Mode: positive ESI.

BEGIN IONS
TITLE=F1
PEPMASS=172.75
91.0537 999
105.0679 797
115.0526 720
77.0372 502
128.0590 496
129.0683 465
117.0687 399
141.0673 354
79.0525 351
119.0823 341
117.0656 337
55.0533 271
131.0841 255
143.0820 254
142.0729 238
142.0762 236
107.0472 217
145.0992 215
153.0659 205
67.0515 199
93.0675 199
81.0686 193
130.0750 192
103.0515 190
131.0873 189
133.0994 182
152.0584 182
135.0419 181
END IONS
No annotation. It comes off at 19.4 min.

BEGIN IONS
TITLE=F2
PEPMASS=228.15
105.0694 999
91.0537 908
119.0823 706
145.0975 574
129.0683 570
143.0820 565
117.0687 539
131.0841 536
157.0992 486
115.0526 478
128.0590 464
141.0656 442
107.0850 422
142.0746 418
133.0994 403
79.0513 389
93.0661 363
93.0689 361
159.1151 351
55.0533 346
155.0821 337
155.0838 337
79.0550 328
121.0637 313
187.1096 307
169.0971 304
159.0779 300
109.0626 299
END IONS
Not annotated. It comes off at 19.4 min.

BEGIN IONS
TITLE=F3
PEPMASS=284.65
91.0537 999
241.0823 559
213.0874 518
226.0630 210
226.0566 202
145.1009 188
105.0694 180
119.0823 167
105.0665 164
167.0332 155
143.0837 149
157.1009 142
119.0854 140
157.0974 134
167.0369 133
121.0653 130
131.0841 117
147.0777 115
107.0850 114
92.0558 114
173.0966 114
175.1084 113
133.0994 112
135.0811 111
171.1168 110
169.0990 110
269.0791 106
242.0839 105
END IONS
Unassigned. It comes off at 19.4 min.

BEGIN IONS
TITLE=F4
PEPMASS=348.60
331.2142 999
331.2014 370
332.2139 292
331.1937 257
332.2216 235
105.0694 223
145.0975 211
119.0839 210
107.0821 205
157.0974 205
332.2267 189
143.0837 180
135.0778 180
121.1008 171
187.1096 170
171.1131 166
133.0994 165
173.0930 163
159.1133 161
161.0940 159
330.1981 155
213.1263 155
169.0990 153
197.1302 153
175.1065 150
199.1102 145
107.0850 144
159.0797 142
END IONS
Small ions: 121.1008 C9H13+. It comes off at 19.4 min.

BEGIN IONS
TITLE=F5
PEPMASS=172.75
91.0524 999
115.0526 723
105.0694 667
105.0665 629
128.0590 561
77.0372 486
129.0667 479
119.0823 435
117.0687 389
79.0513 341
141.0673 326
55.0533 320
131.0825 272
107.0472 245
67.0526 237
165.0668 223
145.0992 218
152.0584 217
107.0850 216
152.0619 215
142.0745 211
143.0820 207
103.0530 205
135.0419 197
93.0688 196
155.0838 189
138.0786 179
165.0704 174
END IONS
No confident match or formula. It comes off at 19.5 min.

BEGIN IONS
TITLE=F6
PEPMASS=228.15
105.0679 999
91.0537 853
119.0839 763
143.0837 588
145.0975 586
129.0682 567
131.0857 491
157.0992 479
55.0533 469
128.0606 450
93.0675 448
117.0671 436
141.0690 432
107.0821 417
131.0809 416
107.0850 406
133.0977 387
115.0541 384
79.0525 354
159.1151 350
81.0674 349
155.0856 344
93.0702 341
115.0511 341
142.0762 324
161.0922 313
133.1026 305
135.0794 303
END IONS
Small ions: 155.0856 C12H11+, 115.0541 C9H7+, 93.0702 C7H9+. It comes off at 19.5 min.

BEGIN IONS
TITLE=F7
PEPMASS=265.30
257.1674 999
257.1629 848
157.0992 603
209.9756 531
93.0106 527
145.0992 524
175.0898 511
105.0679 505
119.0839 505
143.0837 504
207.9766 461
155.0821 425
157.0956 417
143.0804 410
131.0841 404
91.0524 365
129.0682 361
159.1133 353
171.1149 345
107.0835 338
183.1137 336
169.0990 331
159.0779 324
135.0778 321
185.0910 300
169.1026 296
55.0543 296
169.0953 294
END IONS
Small ions: 55.0543 C4H7+. It comes off at 19.5 min.

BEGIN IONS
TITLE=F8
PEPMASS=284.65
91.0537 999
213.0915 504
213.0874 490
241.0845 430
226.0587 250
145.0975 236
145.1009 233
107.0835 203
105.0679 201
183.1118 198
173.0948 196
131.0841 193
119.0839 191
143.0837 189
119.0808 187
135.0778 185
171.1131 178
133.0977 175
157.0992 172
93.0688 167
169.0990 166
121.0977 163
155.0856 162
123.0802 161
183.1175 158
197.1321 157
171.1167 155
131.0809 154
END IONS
Unknown. It comes off at 19.5 min.

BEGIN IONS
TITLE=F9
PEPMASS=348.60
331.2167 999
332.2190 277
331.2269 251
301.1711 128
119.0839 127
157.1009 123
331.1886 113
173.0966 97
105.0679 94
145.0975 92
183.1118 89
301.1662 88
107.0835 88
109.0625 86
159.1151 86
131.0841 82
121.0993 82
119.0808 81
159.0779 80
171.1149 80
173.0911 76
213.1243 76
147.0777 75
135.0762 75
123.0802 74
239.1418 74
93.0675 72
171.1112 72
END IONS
Small ions: 123.0802 C8H11O+. It comes off at 19.5 min.

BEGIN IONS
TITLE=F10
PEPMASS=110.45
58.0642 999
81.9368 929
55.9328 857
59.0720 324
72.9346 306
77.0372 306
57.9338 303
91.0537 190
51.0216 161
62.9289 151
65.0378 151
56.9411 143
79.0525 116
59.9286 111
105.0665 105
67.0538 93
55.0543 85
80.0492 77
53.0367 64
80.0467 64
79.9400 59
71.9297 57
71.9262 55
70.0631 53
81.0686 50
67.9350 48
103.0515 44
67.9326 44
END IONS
Unassigned. It comes off at 19.5 min.

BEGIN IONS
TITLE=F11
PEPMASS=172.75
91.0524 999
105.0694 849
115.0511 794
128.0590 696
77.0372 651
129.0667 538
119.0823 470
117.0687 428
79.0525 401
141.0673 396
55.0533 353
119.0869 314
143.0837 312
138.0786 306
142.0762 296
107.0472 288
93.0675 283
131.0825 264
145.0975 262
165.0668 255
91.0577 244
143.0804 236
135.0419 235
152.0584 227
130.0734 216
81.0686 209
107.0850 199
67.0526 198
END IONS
No confident match or formula. It comes off at 19.5 min.

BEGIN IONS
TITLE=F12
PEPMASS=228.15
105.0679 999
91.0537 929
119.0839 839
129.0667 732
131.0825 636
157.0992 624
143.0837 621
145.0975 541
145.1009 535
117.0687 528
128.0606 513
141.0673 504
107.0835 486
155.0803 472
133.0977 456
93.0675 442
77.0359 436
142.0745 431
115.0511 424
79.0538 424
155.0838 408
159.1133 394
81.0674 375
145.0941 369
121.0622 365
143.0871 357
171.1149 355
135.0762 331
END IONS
Unknown. It comes off at 19.5 min.

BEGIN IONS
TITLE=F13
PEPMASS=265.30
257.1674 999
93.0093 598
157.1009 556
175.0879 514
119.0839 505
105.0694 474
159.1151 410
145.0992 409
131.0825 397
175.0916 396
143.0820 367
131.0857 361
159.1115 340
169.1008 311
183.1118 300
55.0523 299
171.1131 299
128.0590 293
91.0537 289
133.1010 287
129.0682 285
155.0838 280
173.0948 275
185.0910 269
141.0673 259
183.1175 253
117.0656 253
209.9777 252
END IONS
Unassigned. It comes off at 19.5 min.

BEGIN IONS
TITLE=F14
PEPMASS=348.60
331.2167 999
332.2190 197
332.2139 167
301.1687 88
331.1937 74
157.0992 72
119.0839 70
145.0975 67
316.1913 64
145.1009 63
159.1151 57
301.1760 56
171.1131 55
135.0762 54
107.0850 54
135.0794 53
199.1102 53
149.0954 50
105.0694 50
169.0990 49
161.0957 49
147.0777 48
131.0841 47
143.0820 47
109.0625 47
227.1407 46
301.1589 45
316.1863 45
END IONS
No confident match or formula. It comes off at 19.5 min.

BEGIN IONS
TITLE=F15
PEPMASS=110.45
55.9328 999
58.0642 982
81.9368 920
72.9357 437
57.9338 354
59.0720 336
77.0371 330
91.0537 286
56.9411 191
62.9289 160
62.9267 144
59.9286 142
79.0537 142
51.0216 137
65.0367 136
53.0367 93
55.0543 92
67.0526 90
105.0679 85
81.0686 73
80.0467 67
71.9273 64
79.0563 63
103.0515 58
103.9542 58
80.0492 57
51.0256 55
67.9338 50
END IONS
Not annotated. It comes off at 19.5 min.

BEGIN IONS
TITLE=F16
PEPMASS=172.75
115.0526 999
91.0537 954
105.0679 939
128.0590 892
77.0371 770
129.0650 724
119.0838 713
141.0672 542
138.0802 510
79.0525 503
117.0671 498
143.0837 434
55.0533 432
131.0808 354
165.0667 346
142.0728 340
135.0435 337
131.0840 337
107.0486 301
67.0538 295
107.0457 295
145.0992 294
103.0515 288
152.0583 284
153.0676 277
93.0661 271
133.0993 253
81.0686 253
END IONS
Not annotated. It comes off at 19.5 min.

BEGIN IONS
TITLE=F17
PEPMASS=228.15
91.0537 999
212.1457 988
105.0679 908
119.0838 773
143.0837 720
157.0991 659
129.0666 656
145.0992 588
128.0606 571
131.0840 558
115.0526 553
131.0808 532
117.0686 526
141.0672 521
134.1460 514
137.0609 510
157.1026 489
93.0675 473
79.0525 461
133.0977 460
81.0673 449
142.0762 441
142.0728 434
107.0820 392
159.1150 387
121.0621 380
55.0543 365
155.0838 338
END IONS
Small ions: 107.0820 C3H11N2O2+, 55.0543 C4H7+. It comes off at 19.5 min.

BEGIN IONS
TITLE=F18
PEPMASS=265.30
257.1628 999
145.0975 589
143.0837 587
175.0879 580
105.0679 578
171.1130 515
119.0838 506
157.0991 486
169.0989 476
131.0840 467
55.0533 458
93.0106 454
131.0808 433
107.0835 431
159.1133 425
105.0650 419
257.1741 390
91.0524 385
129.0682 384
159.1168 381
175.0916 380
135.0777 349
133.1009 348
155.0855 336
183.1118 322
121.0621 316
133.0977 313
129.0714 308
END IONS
Unknown. It comes off at 19.5 min.

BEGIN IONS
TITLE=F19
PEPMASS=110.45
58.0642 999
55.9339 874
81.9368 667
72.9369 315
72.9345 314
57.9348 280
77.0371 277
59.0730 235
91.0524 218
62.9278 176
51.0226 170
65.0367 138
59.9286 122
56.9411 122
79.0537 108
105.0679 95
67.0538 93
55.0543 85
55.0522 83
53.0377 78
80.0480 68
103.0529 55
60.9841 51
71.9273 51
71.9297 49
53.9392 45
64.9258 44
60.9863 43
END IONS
Not annotated. It comes off at 19.5 min.

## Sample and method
Study organism: Water
This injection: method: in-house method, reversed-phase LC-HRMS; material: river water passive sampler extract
